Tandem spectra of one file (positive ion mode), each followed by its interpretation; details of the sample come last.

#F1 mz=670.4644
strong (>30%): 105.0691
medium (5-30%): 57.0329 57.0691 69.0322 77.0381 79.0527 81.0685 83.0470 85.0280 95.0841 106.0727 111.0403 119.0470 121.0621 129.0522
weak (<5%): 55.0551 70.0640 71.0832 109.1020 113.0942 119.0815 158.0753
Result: Ion formula probably C40H64NO7+. Retention 3.2 min.
Candidates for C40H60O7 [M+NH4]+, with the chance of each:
- CCCCCCCCCCCCCCCCCC(=O)OCC(O)C1OC(c2ccc(C)cc2)OC2COC(c3ccc(C)cc3)OC21 (0.38)
- none of these (0.62)

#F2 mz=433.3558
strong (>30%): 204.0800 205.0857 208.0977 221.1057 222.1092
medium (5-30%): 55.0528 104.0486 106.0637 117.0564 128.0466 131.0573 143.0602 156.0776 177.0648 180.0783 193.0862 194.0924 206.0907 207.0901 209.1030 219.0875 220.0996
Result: Likely formula C30H44N2 ([M+H]+, ion C30H45N2+). Retention 3.5 min.

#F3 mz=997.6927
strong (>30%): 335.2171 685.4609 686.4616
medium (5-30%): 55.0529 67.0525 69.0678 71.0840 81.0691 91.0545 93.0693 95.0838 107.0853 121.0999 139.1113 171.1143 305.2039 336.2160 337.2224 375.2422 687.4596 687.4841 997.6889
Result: Ion formula probably C57H98NaO12+. Retention 3.3 min.

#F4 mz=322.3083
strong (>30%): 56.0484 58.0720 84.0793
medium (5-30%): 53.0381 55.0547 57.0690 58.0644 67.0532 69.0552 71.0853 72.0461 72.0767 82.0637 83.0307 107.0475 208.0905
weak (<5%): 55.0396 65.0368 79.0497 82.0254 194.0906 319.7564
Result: By mass alone: 84.0793 C5H10N+, 71.0853 C5H11+, 58.0644 C3H8N+, 57.0690 C4H9+, 56.0484 C3H6N+, 55.0547 C4H7+. Often a marker: 84.0793 (lysine or pipecolate immonium); isomers are possible. Retention 3.2 min.

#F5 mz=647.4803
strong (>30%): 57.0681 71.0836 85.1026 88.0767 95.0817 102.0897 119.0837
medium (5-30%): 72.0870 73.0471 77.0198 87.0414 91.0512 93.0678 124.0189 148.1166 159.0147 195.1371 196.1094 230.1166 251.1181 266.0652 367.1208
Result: By mass alone: 88.0767 C4H10NO+, 57.0681 C4H9+. Retention 3.3 min.

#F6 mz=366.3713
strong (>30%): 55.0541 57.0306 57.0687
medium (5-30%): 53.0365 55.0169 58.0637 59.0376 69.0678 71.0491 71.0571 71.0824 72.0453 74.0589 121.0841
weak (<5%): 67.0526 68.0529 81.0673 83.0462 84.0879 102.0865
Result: By mass alone: 121.0841 C5H13O3+, 74.0589 C3H8NO+, 72.0453 C3H6NO+, 58.0637 C3H8N+, 57.0687 C4H9+, 55.0541 C4H7+, 55.0169 C3H3O+. Retention 3.4 min.

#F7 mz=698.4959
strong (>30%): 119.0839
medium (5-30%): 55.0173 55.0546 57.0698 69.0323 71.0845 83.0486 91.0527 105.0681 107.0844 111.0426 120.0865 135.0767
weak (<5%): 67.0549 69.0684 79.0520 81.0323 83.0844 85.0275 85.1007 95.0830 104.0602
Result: By mass alone: 71.0845 C5H11+, 57.0698 C4H9+, 55.0546 C4H7+, 55.0173 C3H3O+. Retention 3.2 min.

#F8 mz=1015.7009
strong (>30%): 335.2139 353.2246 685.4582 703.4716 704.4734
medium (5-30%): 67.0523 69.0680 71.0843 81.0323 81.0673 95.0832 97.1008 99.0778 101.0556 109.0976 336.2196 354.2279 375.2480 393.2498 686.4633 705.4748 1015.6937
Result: Ion formula probably C57H100NaO13+. Retention 3.2 min.

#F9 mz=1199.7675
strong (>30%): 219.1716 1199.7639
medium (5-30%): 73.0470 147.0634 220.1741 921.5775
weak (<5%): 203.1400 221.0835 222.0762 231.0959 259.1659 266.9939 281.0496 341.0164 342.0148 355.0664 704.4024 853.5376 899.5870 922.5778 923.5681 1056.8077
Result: [M+Na]+ of C73H108O12, probably Antioxidant 1010, CC(C)(C)c1cc(CCC(=O)OCC(COC(=O)CCc2cc(C(C)(C)C)c(O)c(C(C)(C)C)c2)(COC(=O)CCc2cc(C(C)(C)C)c(O)c(C(C)(C)C)c2)COC(=O)CCc2cc(C(C)(C)C)c(O)c(C(C)(C)C)c2)cc(C(C)(C)C)c1O. Likely class: Carboxylic acids and derivatives. A better scan would help confirm this. Retention 3.4 min.
Candidates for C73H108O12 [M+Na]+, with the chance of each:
- Antioxidant 1010, CC(C)(C)c1cc(CCC(=O)OCC(COC(=O)CCc2cc(C(C)(C)C)c(O)c(C(C)(C)C)c2)(COC(=O)CCc2cc(C(C)(C)C)c(O)c(C(C)(C)C)c2)COC(=O)CCc2cc(C(C)(C)C)c(O)c(C(C)(C)C)c2)cc(C(C)(C)C)c1O (0.86)
- none of these (0.14)

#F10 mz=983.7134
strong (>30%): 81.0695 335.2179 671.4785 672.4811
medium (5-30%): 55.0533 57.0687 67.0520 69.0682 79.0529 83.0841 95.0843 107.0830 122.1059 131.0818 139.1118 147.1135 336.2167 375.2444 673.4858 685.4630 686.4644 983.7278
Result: Ion formula probably C57H100NaO11+. Retention 3.5 min.

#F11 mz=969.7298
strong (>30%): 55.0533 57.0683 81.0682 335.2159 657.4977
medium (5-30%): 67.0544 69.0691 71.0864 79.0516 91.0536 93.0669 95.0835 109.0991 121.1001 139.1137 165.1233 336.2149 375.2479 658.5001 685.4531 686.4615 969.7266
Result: Ion formula probably C57H102NaO10+. Retention 3.2 min.

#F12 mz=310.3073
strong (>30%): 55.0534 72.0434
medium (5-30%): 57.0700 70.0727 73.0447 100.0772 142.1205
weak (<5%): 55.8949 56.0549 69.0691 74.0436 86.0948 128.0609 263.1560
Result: Tentatively the lipid FA 18:1 amide of dimethylamine (C20H39NO, [M+H]+). Retention 3.3 min.

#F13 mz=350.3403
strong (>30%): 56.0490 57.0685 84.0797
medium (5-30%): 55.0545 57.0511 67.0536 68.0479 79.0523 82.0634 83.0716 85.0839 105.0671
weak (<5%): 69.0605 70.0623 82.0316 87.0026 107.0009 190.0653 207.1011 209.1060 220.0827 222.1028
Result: Ion formula probably C23H44NO+. Retention 3.4 min.

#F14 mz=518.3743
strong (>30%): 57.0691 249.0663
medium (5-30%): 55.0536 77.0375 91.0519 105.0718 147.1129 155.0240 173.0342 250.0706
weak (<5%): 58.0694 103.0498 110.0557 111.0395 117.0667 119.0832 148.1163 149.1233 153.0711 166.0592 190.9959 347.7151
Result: Likely formula C31H49O3P ([M+NH4]+, ion C31H53NO3P+). Likely class: Benzene and substituted derivatives. Retention 3.1 min.

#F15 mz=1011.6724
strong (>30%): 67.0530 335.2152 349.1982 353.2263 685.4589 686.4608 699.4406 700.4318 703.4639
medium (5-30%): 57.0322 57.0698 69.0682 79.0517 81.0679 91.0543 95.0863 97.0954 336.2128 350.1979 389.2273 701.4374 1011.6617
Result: Ion formula probably C57H96NaO13+. Retention 3.2 min.

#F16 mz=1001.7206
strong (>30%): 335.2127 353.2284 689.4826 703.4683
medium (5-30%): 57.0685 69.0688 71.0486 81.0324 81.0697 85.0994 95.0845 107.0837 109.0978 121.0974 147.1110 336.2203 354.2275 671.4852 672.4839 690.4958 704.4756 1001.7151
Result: Ion formula probably C57H102NaO12+. Retention 3.5 min.

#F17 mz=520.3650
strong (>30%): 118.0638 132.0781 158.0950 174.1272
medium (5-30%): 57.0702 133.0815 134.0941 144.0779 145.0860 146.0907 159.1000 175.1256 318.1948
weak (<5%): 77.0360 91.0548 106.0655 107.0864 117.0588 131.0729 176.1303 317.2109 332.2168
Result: Ion formula probably C36H46N3+. Retention 3.1 min.

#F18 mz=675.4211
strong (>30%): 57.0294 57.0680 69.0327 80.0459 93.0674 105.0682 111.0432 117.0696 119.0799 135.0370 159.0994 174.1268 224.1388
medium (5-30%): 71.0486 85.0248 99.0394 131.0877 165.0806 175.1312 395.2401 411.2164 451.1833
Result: By mass alone: 119.0799 C4H11N2O2+, 117.0696 C9H9+. Retention 3.3 min.

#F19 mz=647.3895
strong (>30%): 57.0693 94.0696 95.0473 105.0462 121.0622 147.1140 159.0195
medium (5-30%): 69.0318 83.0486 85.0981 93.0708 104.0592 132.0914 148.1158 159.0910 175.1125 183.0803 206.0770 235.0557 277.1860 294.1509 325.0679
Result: By mass alone: 93.0708 C7H9+, 57.0693 C4H9+. Retention 3.2 min.

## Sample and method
Species: Antarctic bacteria
Mass spectrometer: Agilent QTOF
Sample: medium: CGA
Study: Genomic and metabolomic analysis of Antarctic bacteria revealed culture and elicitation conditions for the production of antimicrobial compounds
Tags: Metabolome, Antarctic, Bacteria
